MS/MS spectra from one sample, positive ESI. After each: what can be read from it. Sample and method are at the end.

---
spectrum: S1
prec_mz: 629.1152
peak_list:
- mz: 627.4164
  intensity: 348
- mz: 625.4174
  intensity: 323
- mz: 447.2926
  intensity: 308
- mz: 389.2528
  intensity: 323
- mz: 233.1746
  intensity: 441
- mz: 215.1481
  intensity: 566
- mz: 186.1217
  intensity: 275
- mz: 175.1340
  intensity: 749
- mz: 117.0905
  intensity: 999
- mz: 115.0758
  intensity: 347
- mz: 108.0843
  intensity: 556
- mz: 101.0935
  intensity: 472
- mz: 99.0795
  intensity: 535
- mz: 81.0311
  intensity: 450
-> Small ions: 117.0905 C6H13O2+. No formula scored well. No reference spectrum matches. Retention time: 9.0 min.

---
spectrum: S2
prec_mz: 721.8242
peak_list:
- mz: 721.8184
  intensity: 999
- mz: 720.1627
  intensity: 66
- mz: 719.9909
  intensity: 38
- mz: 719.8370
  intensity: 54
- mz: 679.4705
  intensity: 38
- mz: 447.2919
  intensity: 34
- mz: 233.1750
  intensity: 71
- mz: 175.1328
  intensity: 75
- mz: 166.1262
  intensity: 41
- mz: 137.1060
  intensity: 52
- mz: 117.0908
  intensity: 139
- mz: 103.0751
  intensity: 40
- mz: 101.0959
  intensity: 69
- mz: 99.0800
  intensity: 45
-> Small ions: 137.1060 C8H13N2+, 117.0908 C6H13O2+, 103.0751 C5H11O2+, 101.0959 C6H13O+, 99.0800 C6H11O+. No formula scored well. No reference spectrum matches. Retention time: 9.0 min.

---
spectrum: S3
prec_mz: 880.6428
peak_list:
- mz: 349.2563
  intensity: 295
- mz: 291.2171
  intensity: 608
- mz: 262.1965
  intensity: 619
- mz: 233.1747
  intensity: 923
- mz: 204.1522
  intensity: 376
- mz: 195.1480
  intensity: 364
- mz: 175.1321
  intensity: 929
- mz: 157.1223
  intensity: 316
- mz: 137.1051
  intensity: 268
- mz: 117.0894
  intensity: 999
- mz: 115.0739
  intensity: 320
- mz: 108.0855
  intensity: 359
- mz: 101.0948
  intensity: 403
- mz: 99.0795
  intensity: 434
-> No formula scored well. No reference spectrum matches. Retention time: 9.0 min.

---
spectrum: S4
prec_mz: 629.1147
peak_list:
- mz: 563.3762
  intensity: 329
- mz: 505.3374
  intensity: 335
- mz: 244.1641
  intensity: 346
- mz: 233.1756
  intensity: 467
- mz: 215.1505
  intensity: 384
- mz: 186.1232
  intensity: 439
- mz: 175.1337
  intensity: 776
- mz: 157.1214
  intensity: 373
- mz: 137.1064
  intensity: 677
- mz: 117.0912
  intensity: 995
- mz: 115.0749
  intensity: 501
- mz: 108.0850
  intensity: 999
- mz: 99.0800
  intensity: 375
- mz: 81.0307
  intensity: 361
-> Small ions: 157.1214 C9H17O2+, 137.1064 C8H13N2+, 117.0912 C6H13O2+, 115.0749 C6H11O2+, 99.0800 C6H11O+. No formula scored well. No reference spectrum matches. Retention time: 9.0 min.

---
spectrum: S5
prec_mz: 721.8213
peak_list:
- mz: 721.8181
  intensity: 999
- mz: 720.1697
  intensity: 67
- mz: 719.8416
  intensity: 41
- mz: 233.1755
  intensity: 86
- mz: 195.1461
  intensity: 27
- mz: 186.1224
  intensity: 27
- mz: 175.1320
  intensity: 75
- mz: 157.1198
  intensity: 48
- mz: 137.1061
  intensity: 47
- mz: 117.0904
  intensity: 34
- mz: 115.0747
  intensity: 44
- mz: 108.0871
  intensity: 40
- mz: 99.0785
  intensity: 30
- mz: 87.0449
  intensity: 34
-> Small ions: 137.1061 C8H13N2+, 117.0904 C6H13O2+, 115.0747 C6H11O2+. No formula scored well. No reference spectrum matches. Retention time: 9.0 min.

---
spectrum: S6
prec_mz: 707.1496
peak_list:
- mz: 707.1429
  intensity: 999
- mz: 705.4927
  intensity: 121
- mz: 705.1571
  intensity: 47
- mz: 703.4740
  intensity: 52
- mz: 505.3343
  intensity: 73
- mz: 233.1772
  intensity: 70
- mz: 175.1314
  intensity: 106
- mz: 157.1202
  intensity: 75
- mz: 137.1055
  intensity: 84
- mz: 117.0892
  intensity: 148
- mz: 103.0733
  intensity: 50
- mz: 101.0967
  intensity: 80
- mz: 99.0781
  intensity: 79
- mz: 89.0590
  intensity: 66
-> Small ions: 89.0590 C4H9O2+. No formula scored well. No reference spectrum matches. Retention time: 9.0 min.

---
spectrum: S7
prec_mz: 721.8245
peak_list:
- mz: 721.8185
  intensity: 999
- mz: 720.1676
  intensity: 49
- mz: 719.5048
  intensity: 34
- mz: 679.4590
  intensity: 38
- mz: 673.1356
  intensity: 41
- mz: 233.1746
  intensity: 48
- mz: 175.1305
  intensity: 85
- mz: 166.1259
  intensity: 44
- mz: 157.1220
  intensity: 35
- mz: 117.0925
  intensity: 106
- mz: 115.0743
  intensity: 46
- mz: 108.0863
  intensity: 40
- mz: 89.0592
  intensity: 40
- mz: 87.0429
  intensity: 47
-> Small ions: 157.1220 C9H17O2+, 89.0592 C4H9O2+, 87.0429 C4H7O2+. No formula scored well. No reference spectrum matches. Retention time: 9.0 min.

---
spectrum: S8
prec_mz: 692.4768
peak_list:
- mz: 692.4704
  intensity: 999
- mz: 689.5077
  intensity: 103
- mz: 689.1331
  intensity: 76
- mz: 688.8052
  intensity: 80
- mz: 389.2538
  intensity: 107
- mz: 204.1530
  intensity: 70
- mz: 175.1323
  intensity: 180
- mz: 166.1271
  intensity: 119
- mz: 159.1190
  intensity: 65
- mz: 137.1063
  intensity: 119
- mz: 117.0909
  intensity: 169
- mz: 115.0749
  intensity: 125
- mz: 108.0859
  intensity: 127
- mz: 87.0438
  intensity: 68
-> Small ions: 137.1063 C8H13N2+, 117.0909 C6H13O2+, 115.0749 C6H11O2+, 87.0438 C4H7O2+. No formula scored well. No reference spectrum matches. Retention time: 9.1 min.

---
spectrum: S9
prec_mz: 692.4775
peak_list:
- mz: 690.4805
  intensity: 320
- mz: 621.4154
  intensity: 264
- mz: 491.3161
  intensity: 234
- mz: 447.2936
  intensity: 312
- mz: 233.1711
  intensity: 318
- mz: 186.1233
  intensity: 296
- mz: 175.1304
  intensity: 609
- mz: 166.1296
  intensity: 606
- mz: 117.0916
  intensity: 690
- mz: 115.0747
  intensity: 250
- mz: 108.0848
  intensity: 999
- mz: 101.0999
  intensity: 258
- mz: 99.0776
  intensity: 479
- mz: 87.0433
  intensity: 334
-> Small ions: 115.0747 C6H11O2+, 87.0433 C4H7O2+. No formula scored well. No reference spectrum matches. Retention time: 9.1 min.

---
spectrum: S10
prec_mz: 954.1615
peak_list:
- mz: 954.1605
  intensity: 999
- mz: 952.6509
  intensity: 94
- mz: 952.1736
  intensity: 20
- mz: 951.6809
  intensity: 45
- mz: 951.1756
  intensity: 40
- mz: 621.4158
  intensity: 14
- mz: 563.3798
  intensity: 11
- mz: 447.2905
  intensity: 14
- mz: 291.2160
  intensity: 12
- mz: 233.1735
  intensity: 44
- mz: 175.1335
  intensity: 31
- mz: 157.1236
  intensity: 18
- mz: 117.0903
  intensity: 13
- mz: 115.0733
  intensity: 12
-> Small ions: 117.0903 C6H13O2+. No formula scored well. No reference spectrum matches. Retention time: 9.1 min.

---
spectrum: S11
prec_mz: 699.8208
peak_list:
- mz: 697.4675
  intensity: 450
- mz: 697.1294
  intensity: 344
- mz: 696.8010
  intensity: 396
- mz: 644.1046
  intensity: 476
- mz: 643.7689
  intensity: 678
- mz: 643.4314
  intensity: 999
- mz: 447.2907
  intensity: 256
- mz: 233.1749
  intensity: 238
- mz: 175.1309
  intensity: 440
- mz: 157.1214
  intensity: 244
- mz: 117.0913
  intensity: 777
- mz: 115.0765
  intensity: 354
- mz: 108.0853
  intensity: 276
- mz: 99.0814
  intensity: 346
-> Small ions: 157.1214 C9H17O2+. No formula scored well. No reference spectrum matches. Retention time: 9.1 min.

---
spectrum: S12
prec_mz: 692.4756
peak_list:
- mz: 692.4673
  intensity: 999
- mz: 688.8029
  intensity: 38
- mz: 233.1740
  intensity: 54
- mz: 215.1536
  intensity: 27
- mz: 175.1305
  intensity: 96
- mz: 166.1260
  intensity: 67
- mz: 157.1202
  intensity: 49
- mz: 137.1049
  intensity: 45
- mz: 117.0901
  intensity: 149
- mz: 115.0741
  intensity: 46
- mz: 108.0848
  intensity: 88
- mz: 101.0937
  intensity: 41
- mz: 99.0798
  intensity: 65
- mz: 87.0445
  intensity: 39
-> Small ions: 99.0798 C6H11O+. No formula scored well. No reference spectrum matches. Retention time: 9.1 min.

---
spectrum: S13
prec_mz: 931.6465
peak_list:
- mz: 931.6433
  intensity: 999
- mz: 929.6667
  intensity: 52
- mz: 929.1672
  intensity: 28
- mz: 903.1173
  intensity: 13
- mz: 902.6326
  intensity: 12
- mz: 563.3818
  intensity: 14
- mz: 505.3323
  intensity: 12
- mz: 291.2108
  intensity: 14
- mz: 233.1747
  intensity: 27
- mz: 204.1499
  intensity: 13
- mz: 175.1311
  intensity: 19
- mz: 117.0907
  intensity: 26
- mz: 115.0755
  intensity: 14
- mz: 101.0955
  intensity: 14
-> Small ions: 117.0907 C6H13O2+, 115.0755 C6H11O2+, 101.0955 C6H13O+. No formula scored well. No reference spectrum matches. Retention time: 9.1 min.

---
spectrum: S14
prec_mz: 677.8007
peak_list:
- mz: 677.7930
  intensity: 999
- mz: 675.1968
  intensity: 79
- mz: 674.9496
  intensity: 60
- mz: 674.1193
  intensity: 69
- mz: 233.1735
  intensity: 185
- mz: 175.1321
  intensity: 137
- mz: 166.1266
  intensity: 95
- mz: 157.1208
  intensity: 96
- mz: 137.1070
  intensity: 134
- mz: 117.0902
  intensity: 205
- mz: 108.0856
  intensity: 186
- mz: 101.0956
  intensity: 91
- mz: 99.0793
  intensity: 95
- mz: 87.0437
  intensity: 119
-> Small ions: 137.1070 C8H13N2+, 101.0956 C6H13O+, 87.0437 C4H7O2+. No formula scored well. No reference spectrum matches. Retention time: 9.1 min.

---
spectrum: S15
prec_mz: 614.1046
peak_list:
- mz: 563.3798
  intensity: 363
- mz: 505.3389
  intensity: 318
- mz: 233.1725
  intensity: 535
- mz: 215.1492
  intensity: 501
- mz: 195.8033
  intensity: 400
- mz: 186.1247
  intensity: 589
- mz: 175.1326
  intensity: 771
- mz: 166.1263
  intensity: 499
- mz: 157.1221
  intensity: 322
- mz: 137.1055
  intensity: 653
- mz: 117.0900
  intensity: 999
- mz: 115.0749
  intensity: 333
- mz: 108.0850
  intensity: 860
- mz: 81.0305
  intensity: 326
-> Small ions: 157.1221 C9H17O2+, 115.0749 C6H11O2+. No formula scored well. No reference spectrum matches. Retention time: 9.1 min.
